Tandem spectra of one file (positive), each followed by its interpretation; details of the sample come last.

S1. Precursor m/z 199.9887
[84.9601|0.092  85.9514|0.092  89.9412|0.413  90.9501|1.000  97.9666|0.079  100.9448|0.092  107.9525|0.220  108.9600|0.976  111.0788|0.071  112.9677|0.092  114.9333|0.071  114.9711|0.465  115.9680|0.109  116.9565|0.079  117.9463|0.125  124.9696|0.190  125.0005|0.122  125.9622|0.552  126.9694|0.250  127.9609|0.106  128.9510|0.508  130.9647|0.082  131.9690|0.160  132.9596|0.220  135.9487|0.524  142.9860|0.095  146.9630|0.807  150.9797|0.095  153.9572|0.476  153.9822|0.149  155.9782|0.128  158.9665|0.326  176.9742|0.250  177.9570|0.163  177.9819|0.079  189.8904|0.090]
Reads as inorganic or metal-containing ion. A better scan would help confirm this. It comes off at 6.5 min.

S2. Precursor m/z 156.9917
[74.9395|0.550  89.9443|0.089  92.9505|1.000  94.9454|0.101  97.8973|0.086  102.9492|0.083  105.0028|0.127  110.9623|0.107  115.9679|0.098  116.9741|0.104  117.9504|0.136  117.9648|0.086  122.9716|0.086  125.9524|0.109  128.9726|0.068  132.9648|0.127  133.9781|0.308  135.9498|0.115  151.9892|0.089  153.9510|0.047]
Reads as inorganic or metal-containing ion. It comes off at 6.3 min.

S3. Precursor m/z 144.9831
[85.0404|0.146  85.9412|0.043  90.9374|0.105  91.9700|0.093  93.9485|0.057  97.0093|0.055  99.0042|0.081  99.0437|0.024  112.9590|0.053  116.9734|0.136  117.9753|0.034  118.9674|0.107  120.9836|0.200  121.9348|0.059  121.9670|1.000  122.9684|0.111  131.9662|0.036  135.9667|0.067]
Ion formula probably C5H2N2NaS+. Much of the strong signal is not assigned to this ion. It comes off at 6.4 min.

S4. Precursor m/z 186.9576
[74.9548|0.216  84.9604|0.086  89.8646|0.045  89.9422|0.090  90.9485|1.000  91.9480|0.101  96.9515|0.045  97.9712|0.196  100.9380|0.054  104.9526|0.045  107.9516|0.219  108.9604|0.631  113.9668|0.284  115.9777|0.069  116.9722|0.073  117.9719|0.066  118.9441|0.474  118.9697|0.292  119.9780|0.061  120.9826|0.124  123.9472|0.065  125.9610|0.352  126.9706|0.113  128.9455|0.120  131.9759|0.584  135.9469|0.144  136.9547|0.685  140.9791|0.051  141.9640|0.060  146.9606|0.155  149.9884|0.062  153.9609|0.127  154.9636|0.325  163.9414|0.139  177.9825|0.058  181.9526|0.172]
Reads as inorganic or metal-containing ion. It comes off at 6.6 min.

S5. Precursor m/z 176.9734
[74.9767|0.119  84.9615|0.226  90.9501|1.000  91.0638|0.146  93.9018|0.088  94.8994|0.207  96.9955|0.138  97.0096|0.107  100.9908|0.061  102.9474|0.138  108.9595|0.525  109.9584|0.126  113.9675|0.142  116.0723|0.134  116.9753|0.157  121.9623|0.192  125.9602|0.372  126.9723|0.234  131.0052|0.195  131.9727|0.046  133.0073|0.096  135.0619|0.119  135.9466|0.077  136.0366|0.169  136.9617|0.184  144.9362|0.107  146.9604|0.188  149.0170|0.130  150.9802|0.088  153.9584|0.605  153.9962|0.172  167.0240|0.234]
Reads as inorganic or metal-containing ion. A better scan would help confirm this. It comes off at 6.6 min.

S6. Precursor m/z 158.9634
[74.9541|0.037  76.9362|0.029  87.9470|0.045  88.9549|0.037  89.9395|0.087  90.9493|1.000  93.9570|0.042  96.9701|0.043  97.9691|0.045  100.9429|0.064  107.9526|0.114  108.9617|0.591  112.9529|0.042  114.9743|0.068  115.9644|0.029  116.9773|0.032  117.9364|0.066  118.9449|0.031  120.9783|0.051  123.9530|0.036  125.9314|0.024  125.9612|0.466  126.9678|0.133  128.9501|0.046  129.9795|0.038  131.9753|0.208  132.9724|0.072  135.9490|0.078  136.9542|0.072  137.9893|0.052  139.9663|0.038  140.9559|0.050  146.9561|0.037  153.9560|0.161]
Reads as inorganic or metal-containing ion. It comes off at 6.6 min.

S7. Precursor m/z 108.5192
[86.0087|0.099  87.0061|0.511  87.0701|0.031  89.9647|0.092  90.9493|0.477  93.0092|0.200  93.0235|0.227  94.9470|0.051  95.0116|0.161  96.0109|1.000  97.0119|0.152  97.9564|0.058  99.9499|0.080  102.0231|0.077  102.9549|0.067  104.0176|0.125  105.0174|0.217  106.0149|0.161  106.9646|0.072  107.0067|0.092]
No confident formula. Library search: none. It comes off at 6.7 min.

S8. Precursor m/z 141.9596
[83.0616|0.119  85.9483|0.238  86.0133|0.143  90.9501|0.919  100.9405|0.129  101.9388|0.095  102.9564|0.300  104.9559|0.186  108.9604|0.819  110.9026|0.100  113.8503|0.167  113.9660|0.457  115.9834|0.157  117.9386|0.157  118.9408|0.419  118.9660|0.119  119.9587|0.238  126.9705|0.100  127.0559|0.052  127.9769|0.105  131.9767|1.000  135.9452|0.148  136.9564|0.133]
Reads as inorganic or metal-containing ion. A better scan would help confirm this. It comes off at 6.6 min.

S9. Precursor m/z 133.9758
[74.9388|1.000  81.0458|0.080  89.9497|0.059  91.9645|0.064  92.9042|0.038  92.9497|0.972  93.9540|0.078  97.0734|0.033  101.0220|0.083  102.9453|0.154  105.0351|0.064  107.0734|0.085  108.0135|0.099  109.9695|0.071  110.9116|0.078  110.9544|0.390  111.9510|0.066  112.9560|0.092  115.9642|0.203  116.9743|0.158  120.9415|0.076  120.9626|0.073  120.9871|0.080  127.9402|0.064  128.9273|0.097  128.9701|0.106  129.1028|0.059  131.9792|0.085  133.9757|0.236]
Reads as inorganic or metal-containing ion. It comes off at 6.3 min.

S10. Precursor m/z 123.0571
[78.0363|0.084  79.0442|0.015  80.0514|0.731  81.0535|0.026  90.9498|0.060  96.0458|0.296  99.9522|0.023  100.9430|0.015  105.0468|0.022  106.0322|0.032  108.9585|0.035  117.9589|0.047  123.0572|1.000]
Mass differences fit HCN to 96.0458, HNCO to 80.0514, CH3NO to 78.0363. No confident formula. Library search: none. It comes off at 6.5 min.

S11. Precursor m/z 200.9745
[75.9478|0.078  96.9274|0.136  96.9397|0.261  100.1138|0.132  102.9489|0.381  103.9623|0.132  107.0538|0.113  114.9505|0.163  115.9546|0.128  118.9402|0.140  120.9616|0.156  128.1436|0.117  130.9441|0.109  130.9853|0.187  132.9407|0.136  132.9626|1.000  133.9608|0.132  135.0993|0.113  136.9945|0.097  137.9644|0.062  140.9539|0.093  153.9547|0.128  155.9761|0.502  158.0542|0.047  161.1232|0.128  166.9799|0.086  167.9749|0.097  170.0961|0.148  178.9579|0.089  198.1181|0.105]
No confident formula. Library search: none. It comes off at 6.2 min.

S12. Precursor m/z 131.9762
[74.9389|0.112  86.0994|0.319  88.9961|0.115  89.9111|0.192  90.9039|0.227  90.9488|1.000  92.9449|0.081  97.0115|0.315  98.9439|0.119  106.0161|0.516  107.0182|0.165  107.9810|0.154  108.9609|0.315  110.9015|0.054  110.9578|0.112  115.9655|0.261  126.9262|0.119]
Reads as inorganic or metal-containing ion. A better scan would help confirm this. It comes off at 6.4 min.

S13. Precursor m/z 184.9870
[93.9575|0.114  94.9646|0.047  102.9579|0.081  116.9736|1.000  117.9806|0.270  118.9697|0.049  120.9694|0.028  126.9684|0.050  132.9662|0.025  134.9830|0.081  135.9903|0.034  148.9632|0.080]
Reads as inorganic or metal-containing ion. It comes off at 6.2 min.

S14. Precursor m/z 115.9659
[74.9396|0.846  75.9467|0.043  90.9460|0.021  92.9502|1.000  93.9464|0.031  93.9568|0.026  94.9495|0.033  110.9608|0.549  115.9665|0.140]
Reads as inorganic or metal-containing ion. It comes off at 6.2 min.

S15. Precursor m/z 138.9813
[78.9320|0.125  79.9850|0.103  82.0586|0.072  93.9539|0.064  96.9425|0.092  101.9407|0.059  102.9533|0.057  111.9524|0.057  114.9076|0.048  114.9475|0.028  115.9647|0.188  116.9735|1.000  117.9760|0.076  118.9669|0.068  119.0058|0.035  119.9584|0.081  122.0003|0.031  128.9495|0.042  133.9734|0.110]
Reads as inorganic or metal-containing ion. It comes off at 6.3 min.

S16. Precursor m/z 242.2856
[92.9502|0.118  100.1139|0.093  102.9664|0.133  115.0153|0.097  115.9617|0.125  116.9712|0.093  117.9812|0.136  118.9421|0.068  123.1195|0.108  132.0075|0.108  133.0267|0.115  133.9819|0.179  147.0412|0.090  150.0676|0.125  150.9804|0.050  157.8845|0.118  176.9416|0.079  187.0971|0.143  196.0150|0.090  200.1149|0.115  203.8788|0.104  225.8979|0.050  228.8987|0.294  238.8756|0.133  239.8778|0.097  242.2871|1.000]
Ion formula probably C16H36N+. A better scan would help confirm this. Much of the strong signal is not assigned to this ion. It comes off at 6.1 min.

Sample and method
Instrument: maXis
Study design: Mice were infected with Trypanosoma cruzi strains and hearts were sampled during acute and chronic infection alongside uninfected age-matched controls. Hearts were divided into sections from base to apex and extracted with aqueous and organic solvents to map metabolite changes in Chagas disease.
Run type: blank
Project: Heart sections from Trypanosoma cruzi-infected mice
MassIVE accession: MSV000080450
